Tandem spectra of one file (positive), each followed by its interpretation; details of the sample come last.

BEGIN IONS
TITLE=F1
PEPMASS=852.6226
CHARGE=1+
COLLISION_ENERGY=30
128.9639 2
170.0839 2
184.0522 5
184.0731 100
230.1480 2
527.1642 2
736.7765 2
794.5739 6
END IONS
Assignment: Best ion formula, uncertain: C47H87N3O8P+. Another ion of the same compound would help confirm this. (p = 0.65). Elutes at 579 s.
Peak assignments: m/z 184.0731 C5H15NO4P+

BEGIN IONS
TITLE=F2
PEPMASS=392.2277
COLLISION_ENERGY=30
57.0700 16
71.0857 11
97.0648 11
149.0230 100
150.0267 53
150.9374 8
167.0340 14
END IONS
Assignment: Best ion formula, uncertain: C18H34NO8+. Another ion of the same compound would help confirm this. (p = 0.54) The spectrum may be mixed. Elutes at 579 s.
Peak assignments: m/z 167.0340 C8H7O4+ | m/z 149.0230 C8H5O3+ | m/z 97.0648 C6H9O+ | m/z 71.0857 C5H11+ | m/z 57.0700 C4H9+

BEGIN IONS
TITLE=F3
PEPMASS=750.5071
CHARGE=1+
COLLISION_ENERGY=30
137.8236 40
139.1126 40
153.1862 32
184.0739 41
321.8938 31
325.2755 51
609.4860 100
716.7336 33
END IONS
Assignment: Best ion formula, uncertain: C42H73NO8P+. (p = 0.73). Elutes at 580 s.
Peak assignments: m/z 609.4860 C40H65O4+ | m/z 325.2755 C23H35N+• | m/z 184.0739 C5H15NO4P+

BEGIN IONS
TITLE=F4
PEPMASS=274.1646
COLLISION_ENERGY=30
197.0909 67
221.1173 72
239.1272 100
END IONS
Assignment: The ion is C13H24NO5+. A better scan would help confirm this. (p = 0.91). Elutes at 580 s.
Peak assignments: m/z 239.1272 C13H19O4+ loss of H2O + NH3 | m/z 221.1173 C13H17O3+ loss of 2 H2O + NH3

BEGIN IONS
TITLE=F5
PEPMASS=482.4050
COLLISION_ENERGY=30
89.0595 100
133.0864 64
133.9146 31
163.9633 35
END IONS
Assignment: Ion C25H56NO7+, likely [M+NH4]+ of C25H52O7; structure open. Likely class: Organooxygen compounds. A better scan would help confirm this. (p = 0.89). Elutes at 581 s.
Ranked candidates for C25H52O7 [M+NH4]+: 0.34 CCCCCCCCCCCCCOCCOCCOCCOCCOCCOCCO | 0.66 not listed

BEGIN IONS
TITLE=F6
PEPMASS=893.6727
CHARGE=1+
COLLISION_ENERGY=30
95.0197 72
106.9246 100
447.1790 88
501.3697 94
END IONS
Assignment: Best ion formula, uncertain: C51H94N2O8P+. A better scan would help confirm this. Elutes at 581 s.

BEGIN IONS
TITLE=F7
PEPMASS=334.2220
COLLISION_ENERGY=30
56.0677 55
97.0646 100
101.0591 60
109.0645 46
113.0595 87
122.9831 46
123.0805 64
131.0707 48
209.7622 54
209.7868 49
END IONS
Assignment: The ion is C16H32NO6+. A better scan would help confirm this. (p = 0.93) The spectrum may be mixed. Elutes at 581 s.
Peak assignments: m/z 131.0707 C6H11O3+ | m/z 123.0805 C8H11O+ | m/z 113.0595 C6H9O2+ | m/z 109.0645 C7H9O+ | m/z 101.0591 C5H9O2+ | m/z 97.0646 C6H9O+

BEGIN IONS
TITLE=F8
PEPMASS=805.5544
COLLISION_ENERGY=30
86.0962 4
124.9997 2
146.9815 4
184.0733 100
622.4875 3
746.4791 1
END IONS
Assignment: Tentatively the lipid PC 38:7 (C46H78NO8P, [M+H]+). The selected precursor is its M+1 isotope peak. (p = 0.55). Elutes at 582 s.

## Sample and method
Species: Caenorhabditis elegans
MS platform: Thermo Orbitrap ID-X Tribrid
Study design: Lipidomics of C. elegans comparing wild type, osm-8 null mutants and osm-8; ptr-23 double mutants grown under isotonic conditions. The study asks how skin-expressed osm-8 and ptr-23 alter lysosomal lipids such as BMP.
Sample metadata: genotype: osm-8(dr170) ptr-23(dr180) double mutant; material: whole worms (day 1 adults); time: day 1 adult; medium: NGM plates with OP50, 51 mM NaCl; method: positive mode lipidomics, C18
Project: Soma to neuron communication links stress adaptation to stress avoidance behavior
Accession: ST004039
